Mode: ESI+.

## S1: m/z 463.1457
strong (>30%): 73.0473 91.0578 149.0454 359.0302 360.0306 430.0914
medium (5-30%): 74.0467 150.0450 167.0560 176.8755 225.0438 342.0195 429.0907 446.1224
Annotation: Likely siloxane background ion. (p = 0.95). tR 10.0 min. Collision energy 35.

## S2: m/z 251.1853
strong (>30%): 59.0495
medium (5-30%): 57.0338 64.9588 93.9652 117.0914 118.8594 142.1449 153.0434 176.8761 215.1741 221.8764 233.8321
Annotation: [M+H]+ of C12H26O5; best candidate, uncertain: Tetrapropylene glycol, CC(O)COC(C)COC(C)COC(C)CO. A better scan would help confirm this. (p = 0.59). tR 10.0 min. Collision energy 35.
Ranked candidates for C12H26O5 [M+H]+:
  Tetrapropylene glycol, CC(O)COC(C)COC(C)COC(C)CO, p=0.59
  CC(O)COC(C)COCC(C)OCC(C)O, p=0.04
  something else, p=0.37
Peak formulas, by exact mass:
  m/z 57.0338 C3H5O+
  m/z 59.0495 C3H7O+
  m/z 117.0914 C6H13O2+

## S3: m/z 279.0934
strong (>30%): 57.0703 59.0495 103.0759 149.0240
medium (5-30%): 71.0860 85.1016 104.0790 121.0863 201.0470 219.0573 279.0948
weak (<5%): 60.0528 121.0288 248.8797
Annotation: Tentative composition C18H16OP+. Much of the strong signal is not assigned to this ion. The spectrum may be mixed. tR 10.0 min. Collision energy 35.

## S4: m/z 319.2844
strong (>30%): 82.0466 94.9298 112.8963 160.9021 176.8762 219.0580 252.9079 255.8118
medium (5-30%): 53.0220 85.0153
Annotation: Tentative composition C18H39O4+. This ion alone may not settle the call. Much of the strong signal is not assigned to this ion. tR 10.0 min. Collision energy 35.

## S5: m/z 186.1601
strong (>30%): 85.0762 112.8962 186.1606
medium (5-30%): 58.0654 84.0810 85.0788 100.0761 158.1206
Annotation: The ion is C9H20N3O+. A better scan would help confirm this. tR 10.0 min. Collision energy 35.

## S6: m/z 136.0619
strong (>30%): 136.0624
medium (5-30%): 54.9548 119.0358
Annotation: The ion is C5H6N5+. A better scan would help confirm this. (p = 0.97). tR 10.0 min. Collision energy 35.
Peak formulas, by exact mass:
  m/z 119.0358 C5H3N4+
  m/z 136.0624 C5H6N5+ precursor

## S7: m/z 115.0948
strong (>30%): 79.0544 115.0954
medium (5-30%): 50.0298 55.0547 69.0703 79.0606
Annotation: The ion is C6H12NO+. What was isolated is the M+1 isotope of that ion. (p = 0.98) The spectrum may be mixed. tR 10.0 min. Collision energy 35.

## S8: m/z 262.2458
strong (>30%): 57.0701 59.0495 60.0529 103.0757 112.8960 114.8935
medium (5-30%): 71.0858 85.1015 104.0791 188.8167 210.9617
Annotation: Likely formula C15H32O3 ([M+H]+, ion C15H33O3+). Class: Organooxygen compounds. What was isolated is the M+1 isotope of that ion. (p = 0.89). tR 10.0 min. Collision energy 35.

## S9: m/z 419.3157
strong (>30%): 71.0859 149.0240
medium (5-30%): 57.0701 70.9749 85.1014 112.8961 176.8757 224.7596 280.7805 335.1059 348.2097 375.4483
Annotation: Formula candidates: C26H43O4+ (score 0.74, explains 54%). If right, neutral C26H42O4, [M+H]+. Assuming C26H43O4+: fragments: 149.0240 C8H5O3+, 85.1014 C6H13+, 71.0859 C5H11+, 57.0701 C4H9+. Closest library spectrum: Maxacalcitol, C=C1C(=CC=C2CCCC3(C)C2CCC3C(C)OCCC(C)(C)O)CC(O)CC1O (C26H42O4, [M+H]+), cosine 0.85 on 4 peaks; too weak to name it. tR 10.0 min. Collision energy 35.

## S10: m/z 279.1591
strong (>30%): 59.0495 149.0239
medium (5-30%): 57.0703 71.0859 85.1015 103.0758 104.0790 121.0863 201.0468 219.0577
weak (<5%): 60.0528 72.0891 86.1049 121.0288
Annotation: Likely formula C16H22O4 ([M+H]+, ion C16H23O4+). Class: Benzene and substituted derivatives. (p = 0.81) The spectrum may be mixed. tR 10.0 min. Collision energy 35.
Ranked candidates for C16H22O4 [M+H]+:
  Dibutyl phthalate, CCCCOC(=O)c1ccccc1C(=O)OCCCC, p=0.30
  Octyl hydrogen phthalate, CCCCCCCCOC(=O)c1ccccc1C(=O)O, p=0.08
  Diisobutyl phthalate, CC(C)COC(=O)c1ccccc1C(=O)OCC(C)C, p=0.08
  something else, p=0.54
Peak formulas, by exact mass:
  m/z 57.0703 C4H9+
  m/z 59.0495 C3H7O+
  m/z 71.0859 C5H11+
  m/z 85.1015 C6H13+
  m/z 103.0758 C5H11O2+
  m/z 121.0288 C7H5O2+
  m/z 121.0863 C5H13O3+
  m/z 149.0239 C8H5O3+

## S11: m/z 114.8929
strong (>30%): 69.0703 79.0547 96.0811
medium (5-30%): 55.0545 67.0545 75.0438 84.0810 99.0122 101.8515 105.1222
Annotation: No confident formula. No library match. The spectrum may be mixed. tR 10.0 min. Collision energy 35.

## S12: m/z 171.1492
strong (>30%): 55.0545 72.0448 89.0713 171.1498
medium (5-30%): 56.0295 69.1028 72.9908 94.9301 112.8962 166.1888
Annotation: Likely formula C9H18N2O ([M+H]+, ion C9H19N2O+). A better scan would help confirm this. (p = 0.89). tR 10.0 min. Collision energy 35.
Ranked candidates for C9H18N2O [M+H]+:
  3-Cyclohexyl-1,1-dimethylurea, CN(C)C(=O)NC1CCCCC1, p=0.35
  something else, p=0.65
Peak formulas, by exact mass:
  m/z 55.0545 C4H7+
  m/z 72.0448 C3H6NO+
  m/z 89.0713 C3H9N2O+
  m/z 171.1498 C9H19N2O+ precursor

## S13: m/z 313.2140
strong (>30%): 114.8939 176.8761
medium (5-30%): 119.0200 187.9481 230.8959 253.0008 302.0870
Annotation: The ion is C16H34KO3+. This ion alone may not settle the call. Much of the strong signal is not assigned to this ion. tR 10.0 min. Collision energy 35.

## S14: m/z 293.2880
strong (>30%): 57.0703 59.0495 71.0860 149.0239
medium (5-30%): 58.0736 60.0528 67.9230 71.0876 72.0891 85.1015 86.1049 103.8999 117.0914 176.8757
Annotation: Likely formula C16H34O3 ([M+NH4]+, ion C16H38NO3+). What was isolated is the M+1 isotope of that ion. (p = 0.89). tR 10.0 min. Collision energy 35.

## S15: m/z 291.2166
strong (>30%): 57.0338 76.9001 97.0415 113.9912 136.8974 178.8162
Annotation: Tentative composition C15H31O5+. Much of the strong signal is not assigned to this ion. tR 10.1 min. Collision energy 35.

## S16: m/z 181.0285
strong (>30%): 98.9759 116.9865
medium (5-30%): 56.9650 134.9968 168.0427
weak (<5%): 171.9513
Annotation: Likely inorganic or metal-containing ion. (p = 0.80). tR 10.1 min. Collision energy 35.

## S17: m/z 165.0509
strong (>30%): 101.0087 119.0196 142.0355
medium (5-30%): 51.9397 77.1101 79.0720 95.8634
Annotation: Probably not a sample metabolite as such: magnesium adduct ion, MgC6H9N2O2+. (p = 0.65). tR 10.1 min. Collision energy 35.

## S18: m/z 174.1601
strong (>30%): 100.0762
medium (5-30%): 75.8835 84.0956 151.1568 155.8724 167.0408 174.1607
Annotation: Tentative composition C8H20N3O+. (p = 0.51). tR 10.1 min. Collision energy 35.
Peak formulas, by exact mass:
  m/z 100.0762 C5H10NO+
  m/z 174.1607 C8H20N3O+ precursor

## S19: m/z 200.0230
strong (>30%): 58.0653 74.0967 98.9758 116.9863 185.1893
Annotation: Likely inorganic or metal-containing ion. A better scan would help confirm this. (p = 0.78). tR 10.1 min. Collision energy 35.

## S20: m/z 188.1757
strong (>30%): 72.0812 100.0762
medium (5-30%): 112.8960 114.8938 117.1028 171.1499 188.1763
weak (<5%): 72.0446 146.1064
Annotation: [M+H]+ of C9H21N3O; best candidate, uncertain: N1-Acetylspermidine, CC(=O)NCCCNCCCCN. Class: Carboximidic acids and derivatives. (p = 0.51). tR 10.1 min. Collision energy 35.
Ranked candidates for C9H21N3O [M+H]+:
  N1-Acetylspermidine, CC(=O)NCCCNCCCCN, p=0.51
  N8-Acetylspermidine, CC(=O)NCCCCNCCCN, p=0.06
  something else, p=0.43
Peak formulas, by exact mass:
  m/z 72.0446 C3H6NO+
  m/z 72.0812 C4H10N+
  m/z 100.0762 C5H10NO+
  m/z 117.1028 C5H13N2O+
  m/z 171.1499 C9H19N2O+
  m/z 188.1763 C9H22N3O+ precursor

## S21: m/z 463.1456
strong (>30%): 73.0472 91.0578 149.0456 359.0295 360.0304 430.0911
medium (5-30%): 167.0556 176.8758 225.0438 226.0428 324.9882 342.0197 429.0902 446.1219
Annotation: Likely siloxane background ion. (p = 0.95). tR 10.1 min. Collision energy 35.

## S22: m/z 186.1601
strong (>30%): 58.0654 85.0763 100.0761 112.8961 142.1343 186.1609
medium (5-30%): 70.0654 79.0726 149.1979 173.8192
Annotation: Likely formula C9H19N3O ([M+H]+, ion C9H20N3O+). A better scan would help confirm this. (p = 0.72). tR 10.1 min. Collision energy 35.
Peak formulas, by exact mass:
  m/z 58.0654 C3H8N+
  m/z 70.0654 C4H8N+
  m/z 85.0763 C4H9N2+
  m/z 100.0761 C5H10NO+
  m/z 142.1343 C7H16N3+
  m/z 186.1609 C9H20N3O+ precursor

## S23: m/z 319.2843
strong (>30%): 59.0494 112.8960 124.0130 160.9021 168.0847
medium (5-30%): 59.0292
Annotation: Tentative composition C18H39O4+. This ion alone may not settle the call. Much of the strong signal is not assigned to this ion. tR 10.1 min. Collision energy 35.

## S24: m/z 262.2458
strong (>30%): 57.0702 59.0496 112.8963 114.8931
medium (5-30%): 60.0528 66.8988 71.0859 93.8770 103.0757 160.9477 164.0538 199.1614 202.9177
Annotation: The ion is C15H33O3+. What was isolated is the M+1 isotope of that ion. tR 10.1 min. Collision energy 35.

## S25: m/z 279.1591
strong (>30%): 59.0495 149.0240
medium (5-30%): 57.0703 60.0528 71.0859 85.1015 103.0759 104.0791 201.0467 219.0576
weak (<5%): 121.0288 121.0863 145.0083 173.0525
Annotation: Likely formula C16H22O4 ([M+H]+, ion C16H23O4+). Class: Benzene and substituted derivatives. (p = 0.80) The spectrum may be mixed. tR 10.1 min. Collision energy 35.
Ranked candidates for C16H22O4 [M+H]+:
  Dibutyl phthalate, CCCCOC(=O)c1ccccc1C(=O)OCCCC, p=0.30
  Diisobutyl phthalate, CC(C)COC(=O)c1ccccc1C(=O)OCC(C)C, p=0.07
  Octyl hydrogen phthalate, CCCCCCCCOC(=O)c1ccccc1C(=O)O, p=0.07
  something else, p=0.56
Peak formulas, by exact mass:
  m/z 57.0703 C4H9+
  m/z 59.0495 C3H7O+
  m/z 71.0859 C5H11+
  m/z 85.1015 C6H13+
  m/z 103.0759 C5H11O2+
  m/z 121.0288 C7H5O2+
  m/z 149.0240 C8H5O3+

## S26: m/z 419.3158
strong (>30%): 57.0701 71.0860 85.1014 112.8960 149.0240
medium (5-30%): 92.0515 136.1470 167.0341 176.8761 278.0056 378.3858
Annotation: Formula candidates: C26H43O4+ (score 0.86, explains 62%). Assuming C26H43O4+: assigned ions: 167.0341 C8H7O4+, 149.0240 C8H5O3+, 85.1014 C6H13+, 71.0860 C5H11+, 57.0701 C4H9+. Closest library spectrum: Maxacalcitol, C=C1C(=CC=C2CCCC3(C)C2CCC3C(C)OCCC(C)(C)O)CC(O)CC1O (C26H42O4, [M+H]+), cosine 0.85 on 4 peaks; too weak to name it. tR 10.1 min. Collision energy 35.

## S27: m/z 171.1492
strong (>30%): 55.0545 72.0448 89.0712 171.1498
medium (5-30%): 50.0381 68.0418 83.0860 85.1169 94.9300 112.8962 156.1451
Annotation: [M+H]+ of C9H18N2O; best candidate, uncertain: 3-Cyclohexyl-1,1-dimethylurea, CN(C)C(=O)NC1CCCCC1. (p = 0.59). tR 10.1 min. Collision energy 35.
Ranked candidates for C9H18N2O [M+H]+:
  3-Cyclohexyl-1,1-dimethylurea, CN(C)C(=O)NC1CCCCC1, p=0.59
  N,N,4,4,6-pentamethyl-5,6-dihydro-1,3-oxazin-2-amine, CC1CC(C)(C)N=C(N(C)C)O1, p=0.05
  something else, p=0.36
Peak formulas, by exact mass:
  m/z 55.0545 C4H7+
  m/z 72.0448 C3H6NO+
  m/z 83.0860 C6H11+
  m/z 89.0712 C3H9N2O+
  m/z 171.1498 C9H19N2O+ precursor

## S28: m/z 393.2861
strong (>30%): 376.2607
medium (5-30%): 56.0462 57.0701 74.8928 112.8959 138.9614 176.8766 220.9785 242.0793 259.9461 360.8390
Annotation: [M+NH4]+ of C21H33N3O3; best candidate, uncertain: CC(C)(C)C(=O)Nc1cc(NC(=O)C(C)(C)C)cc(NC(=O)C(C)(C)C)c1. Class: Benzene and substituted derivatives. A better scan would help confirm this. (p = 0.55). tR 10.1 min. Collision energy 35.
Ranked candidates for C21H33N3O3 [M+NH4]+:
  CC(C)(C)C(=O)Nc1cc(NC(=O)C(C)(C)C)cc(NC(=O)C(C)(C)C)c1, p=0.55
  something else, p=0.45
Peak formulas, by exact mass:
  m/z 57.0701 C4H9+
  m/z 376.2607 C21H34N3O3+

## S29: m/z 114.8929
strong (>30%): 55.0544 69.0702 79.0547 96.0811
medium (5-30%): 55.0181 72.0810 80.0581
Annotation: No confident formula. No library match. The spectrum may be mixed. tR 10.1 min. Collision energy 35.

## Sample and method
Source: Vibrio cholerae
MS platform: Thermo Fusion Orbitrap
Strain: N16961 background
Method: hilic pos
Material: bacterial cells
Sample: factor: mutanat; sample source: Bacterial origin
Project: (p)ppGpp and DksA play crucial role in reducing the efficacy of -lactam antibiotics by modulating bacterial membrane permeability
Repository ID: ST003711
